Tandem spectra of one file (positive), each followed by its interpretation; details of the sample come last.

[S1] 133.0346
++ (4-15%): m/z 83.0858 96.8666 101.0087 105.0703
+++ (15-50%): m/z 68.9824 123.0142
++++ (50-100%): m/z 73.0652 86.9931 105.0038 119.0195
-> Likely magnesium adduct ion: MgC3H9O4+. (p = 0.97) The spectrum may be mixed. Eluted at 8.6 min. Collision energy 35.

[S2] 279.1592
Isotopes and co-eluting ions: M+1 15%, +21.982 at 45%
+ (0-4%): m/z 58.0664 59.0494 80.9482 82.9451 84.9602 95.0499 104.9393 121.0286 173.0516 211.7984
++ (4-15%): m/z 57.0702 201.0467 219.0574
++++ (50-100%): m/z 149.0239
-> Likely Dibutyl phthalate, CCCCOC(=O)c1ccccc1C(=O)OCCCC or a close isomer (C16H22O4, [M+H]+). Likely class: Benzene and substituted derivatives. (p = 0.82). Eluted at 8.5 min. Collision energy 35.
Candidates for C16H22O4 [M+H]+, with the chance of each: Dibutyl phthalate, CCCCOC(=O)c1ccccc1C(=O)OCCCC: 82%; Diisobutyl phthalate, CC(C)COC(=O)c1ccccc1C(=O)OCC(C)C: 6%; something else: 12%
Annotated peaks: 149.0239: C8H5O3+ (loss of C8H18O); 57.0702: C4H9+

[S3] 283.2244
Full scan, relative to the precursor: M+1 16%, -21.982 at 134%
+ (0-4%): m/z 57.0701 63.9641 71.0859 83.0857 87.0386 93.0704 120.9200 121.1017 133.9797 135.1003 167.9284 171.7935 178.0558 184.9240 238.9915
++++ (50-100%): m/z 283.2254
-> The ion is C15H32NaO3+. This ion alone may not settle the call. Eluted at 8.5 min. Collision energy 35.

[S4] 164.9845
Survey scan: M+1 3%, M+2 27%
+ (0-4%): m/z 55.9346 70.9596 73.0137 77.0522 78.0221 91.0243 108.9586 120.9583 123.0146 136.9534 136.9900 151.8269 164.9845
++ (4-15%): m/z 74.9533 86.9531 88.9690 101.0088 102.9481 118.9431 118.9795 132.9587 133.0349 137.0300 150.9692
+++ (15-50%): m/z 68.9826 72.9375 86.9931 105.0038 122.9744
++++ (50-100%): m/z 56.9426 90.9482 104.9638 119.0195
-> Likely inorganic or metal-containing ion. (p = 0.80). Eluted at 8.5 min. Collision energy 35.

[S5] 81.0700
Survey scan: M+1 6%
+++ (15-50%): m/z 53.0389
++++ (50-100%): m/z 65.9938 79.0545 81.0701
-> The ion is C6H9+. A better scan would help confirm this. Eluted at 8.5 min. Collision energy 35.

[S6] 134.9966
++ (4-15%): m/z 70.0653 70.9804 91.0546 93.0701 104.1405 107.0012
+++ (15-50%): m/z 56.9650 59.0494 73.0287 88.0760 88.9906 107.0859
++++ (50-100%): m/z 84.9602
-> Likely metal adduct ion. (p = 0.85) The spectrum may be mixed. Eluted at 8.5 min. Collision energy 35.

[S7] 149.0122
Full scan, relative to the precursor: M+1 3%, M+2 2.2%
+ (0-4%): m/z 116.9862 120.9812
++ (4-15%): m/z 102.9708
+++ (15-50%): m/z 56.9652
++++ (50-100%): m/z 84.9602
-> Likely calcium adduct ion: CaC3H9O4+. (p = 0.96). Eluted at 8.6 min. Collision energy 35.

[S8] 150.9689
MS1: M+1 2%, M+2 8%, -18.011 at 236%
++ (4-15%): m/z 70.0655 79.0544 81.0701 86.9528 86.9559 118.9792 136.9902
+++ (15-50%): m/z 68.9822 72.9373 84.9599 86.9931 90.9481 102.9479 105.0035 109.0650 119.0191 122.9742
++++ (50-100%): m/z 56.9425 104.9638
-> Likely inorganic or metal-containing ion. (p = 0.80). Eluted at 8.6 min. Collision energy 35.

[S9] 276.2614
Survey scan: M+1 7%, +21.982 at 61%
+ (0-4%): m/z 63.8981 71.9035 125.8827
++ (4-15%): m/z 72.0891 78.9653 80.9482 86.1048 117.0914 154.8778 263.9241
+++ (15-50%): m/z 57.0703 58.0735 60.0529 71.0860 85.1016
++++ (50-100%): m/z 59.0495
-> Ion C16H35O3+, likely [M+H]+ of C16H34O3; structure open. The selected precursor is its M+1 isotope peak. (p = 0.92). Eluted at 8.5 min. Collision energy 35.

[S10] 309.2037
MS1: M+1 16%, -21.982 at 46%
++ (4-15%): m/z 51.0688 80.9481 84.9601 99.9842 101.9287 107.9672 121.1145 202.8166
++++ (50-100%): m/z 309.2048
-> The ion is C16H30NaO4+. This ion alone may not settle the call. Eluted at 8.5 min. Collision energy 35.

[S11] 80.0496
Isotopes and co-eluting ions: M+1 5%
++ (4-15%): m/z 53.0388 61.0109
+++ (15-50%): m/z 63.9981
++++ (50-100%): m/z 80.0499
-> Ion formula probably C5H6N+. Eluted at 8.5 min. Collision energy 35.

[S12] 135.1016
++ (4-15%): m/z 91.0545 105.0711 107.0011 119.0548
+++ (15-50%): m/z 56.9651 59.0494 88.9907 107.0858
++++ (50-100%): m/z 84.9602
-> Ion formula probably C6H15O3+. Some main peaks are unassigned, so the spectrum may be mixed. The spectrum may be mixed. Eluted at 8.5 min. Collision energy 35.

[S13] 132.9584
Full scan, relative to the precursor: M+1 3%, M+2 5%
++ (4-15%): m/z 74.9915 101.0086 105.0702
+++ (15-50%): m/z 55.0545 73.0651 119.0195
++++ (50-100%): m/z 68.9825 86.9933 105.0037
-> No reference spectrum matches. No formula scored well. Eluted at 8.5 min. Collision energy 35.

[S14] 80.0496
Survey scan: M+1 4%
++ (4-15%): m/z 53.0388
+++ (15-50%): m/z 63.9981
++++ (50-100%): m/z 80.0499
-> Ion formula probably C5H6N+. May be an in-source fragment. Eluted at 8.6 min. Collision energy 35.

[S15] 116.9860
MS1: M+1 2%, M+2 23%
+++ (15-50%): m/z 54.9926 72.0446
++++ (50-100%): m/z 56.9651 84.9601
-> Likely inorganic or metal-containing ion. (p = 0.80). Eluted at 8.5 min. Collision energy 35.

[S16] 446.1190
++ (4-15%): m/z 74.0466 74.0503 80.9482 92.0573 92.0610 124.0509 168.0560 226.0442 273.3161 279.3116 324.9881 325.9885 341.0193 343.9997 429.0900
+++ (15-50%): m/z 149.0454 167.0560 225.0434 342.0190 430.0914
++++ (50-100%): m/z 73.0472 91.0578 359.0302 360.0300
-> Likely siloxane background ion. (p = 0.95). Eluted at 8.5 min. Collision energy 35.

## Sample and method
Organism: Vibrio cholerae
MS platform: Thermo Fusion Orbitrap
This injection: material: bacterial cells; method: rp pos; strain: N16961 background; sample source: Bacterial origin; factor: mutanat
Data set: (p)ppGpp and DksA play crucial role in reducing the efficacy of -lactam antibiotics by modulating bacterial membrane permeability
